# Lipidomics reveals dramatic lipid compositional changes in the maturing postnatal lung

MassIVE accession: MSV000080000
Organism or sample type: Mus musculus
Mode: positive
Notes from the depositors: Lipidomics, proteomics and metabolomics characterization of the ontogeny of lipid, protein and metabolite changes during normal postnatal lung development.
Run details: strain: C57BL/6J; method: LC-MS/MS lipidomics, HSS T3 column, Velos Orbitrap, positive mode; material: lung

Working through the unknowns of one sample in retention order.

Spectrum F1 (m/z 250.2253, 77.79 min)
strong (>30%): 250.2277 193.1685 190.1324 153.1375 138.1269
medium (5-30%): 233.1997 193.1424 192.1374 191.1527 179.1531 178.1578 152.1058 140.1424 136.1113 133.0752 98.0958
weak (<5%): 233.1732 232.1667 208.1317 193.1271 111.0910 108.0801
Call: Fragments with one fitting formula: 153.1375 C9H17N2+, 140.1424 C9H18N+, 138.1269 C9H16N+, 136.1113 C9H14N+, 108.0801 C7H10N+, 98.0958 C6H12N+. Formula: undetermined. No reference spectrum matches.

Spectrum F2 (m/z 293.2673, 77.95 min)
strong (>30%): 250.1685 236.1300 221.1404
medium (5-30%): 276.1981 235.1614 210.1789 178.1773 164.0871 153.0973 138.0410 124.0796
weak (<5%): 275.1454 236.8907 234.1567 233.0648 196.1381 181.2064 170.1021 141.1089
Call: Ion formula C17H33N4+; adduct and structure open. This scan alone may not settle the call. Some main peaks are unassigned, so the spectrum may be mixed.

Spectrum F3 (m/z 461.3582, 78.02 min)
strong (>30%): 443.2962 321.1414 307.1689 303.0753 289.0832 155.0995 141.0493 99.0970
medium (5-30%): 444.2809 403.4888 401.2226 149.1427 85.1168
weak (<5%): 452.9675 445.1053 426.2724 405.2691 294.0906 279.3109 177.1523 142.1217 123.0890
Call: Best ion formula, uncertain: C29H49O4+. This scan alone may not settle the call. Some main peaks are unassigned, so the spectrum may be mixed.
